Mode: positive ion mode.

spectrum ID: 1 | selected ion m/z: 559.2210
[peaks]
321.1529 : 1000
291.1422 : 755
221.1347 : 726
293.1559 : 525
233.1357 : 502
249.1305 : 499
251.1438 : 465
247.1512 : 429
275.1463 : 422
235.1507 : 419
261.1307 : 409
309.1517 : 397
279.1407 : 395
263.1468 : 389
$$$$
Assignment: Tentative composition C29H35O11+. This scan alone may not settle the call. Retention 402 s.
Annotated peaks: 321.1529: C14H25O8+ | 293.1559: C20H21O2+ | 291.1422: C13H23O7+ | 263.1468: C12H23O6+ | 261.1307: C12H21O6+ | 251.1438: C18H19O+ | 249.1305: C11H21O6+ | 247.1512: C12H23O5+ | 235.1507: C18H19+ | 233.1357: C11H21O5+ | 221.1347: C17H17+

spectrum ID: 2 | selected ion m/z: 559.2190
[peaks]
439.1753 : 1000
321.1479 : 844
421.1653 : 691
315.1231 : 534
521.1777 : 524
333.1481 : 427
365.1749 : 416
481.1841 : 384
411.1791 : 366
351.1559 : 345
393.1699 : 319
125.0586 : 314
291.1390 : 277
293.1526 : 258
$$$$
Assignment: Tentative composition C29H35O11+. Retention 403 s.
Annotated peaks: 481.1841: C27H29O8+ (loss of C2H6O3) | 439.1753: C25H27O7+ | 421.1653: C25H25O6+ | 411.1791: C24H27O6+ | 393.1699: C24H25O5+ | 365.1749: C23H25O4+ | 351.1559: C22H23O4+ | 333.1481: C22H21O3+ | 321.1479: C21H21O3+ | 315.1231: C18H19O5+ | 293.1526: C20H21O2+ | 291.1390: C20H19O2+ | 125.0586: C7H9O2+

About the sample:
Study organism: Fungi
MS platform: Xevo G2-S QTof
Study design: Metabolite profiling of extracts from different fungal isolates collected from various sources in the Brazilian Amazon. Each isolate is a separate strain and no treatment comparison is built into the design.
Preparation in this study: Fungal cultures grown on solid medium, extracted with 100% ethyl acetate, cleaned by C18 solid phase extraction; reverse phase C18 LC-MS on Xevo G2-S QTof, positive electrospray.
Sample metadata: method: Xevo G2-S QTof, reverse phase C18, ESI positive; material: fungal culture extract; medium: solid medium; extract: ethyl acetate (100%), C18 solid phase extraction
Data set: Fungi from Brazilian Amazon
Tags: Brazilian, Amazon
MassIVE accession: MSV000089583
